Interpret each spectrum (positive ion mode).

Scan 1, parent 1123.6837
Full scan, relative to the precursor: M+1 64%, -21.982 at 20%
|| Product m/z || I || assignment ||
|| 994.5702 || 8 ||  ||
|| 1065.6045 || 100 || C56H82N8NaO11+ loss of C4H10 ||
|| 1066.6793 || 4 ||  ||
|| 1105.6262 || 25 ||  ||
Which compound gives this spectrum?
[M+Na]+ of C60H92N8O11; a weak lead is Aureobasidin A, CCC(C)C1NC(=O)C2CCCN2C(=O)C(Cc2ccccc2)N(C)C(=O)C(Cc2ccccc2)NC(=O)C(C(C)C)N(C)C(=O)C(C(C)CC)OC(=O)C(C(C)(C)O)N(C)C(=O)C(CC(C)C)NC(=O)C(C(C)C)N(C)C1=O or something close to it. Another ion of the same compound would help confirm this. RT 0.2 min. CE 35.

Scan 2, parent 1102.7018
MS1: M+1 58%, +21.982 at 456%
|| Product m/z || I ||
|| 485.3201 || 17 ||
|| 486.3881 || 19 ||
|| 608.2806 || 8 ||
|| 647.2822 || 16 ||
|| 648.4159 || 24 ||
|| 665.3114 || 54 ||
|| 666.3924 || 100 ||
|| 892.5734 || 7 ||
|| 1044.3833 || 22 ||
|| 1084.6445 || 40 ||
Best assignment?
[M+H]+ of C60H92N8O11; a weak lead is Aureobasidin A, CCC(C)C1NC(=O)C2CCCN2C(=O)C(Cc2ccccc2)N(C)C(=O)C(Cc2ccccc2)NC(=O)C(C(C)C)N(C)C(=O)C(C(C)CC)OC(=O)C(C(C)(C)O)N(C)C(=O)C(CC(C)C)NC(=O)C(C(C)C)N(C)C1=O or something close to it. The selected precursor is its M+1 isotope peak. RT 0.4 min. CE 35.

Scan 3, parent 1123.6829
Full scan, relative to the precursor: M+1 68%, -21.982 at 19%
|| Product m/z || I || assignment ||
|| 994.5813 || 8 ||  ||
|| 1065.6156 || 100 ||  ||
|| 1105.6716 || 25 || C60H90N8NaO10+ loss of H2O ||
Identity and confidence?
[M+Na]+ of C60H92N8O11; probably Aureobasidin A, CCC(C)C1NC(=O)C2CCCN2C(=O)C(Cc2ccccc2)N(C)C(=O)C(Cc2ccccc2)NC(=O)C(C(C)C)N(C)C(=O)C(C(C)CC)OC(=O)C(C(C)(C)O)N(C)C(=O)C(CC(C)C)NC(=O)C(C(C)C)N(C)C1=O or a near isomer. Another ion of the same compound would help confirm this. RT 2.3 min. CE 35.

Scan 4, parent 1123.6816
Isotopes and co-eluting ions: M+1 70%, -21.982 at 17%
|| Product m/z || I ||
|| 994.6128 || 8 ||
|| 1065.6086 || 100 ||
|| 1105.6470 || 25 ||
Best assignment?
[M+Na]+ of C60H92N8O11; a weak lead is Aureobasidin A, CCC(C)C1NC(=O)C2CCCN2C(=O)C(Cc2ccccc2)N(C)C(=O)C(Cc2ccccc2)NC(=O)C(C(C)C)N(C)C(=O)C(C(C)CC)OC(=O)C(C(C)(C)O)N(C)C(=O)C(CC(C)C)NC(=O)C(C(C)C)N(C)C1=O or something close to it. Another ion of the same compound would help confirm this. RT 3.4 min. CE 35.

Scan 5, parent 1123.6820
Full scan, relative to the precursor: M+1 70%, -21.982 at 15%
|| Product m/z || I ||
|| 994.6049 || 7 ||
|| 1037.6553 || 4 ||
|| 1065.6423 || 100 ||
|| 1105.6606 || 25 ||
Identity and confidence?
Best ion formula, uncertain: C60H92N8NaO11+. Another ion of the same compound would help confirm this. RT 4.3 min. CE 35.

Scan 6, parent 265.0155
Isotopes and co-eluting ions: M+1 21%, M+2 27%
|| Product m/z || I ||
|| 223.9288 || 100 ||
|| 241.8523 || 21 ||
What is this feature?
Likely inorganic or metal-containing ion. This scan alone may not settle the call. RT 5.3 min. CE 35.

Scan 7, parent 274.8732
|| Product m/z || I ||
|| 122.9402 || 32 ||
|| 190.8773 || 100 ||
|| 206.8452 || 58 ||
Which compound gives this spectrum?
Likely inorganic or metal-containing ion. This scan alone may not settle the call. RT 5.6 min. CE 35.

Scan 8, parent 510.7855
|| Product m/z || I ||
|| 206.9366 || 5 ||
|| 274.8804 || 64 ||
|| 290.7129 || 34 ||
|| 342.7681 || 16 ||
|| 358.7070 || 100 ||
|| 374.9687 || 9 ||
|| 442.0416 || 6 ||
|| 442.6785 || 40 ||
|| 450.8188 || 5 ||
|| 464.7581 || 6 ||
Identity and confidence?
Likely inorganic or metal-containing ion. RT 5.6 min. CE 35.

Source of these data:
Source given for the study: Eucalyptus camaldulensis
MS platform: LTQ-FT (Thermo Fisher Scientific)
Sample metadata: organism: Eucalyptus camaldulensis; isolate: KDRI2022_SE32_EC0001; tissue: leaf
Title: Eucalyptus camaldulensis leaf metabolite analysis
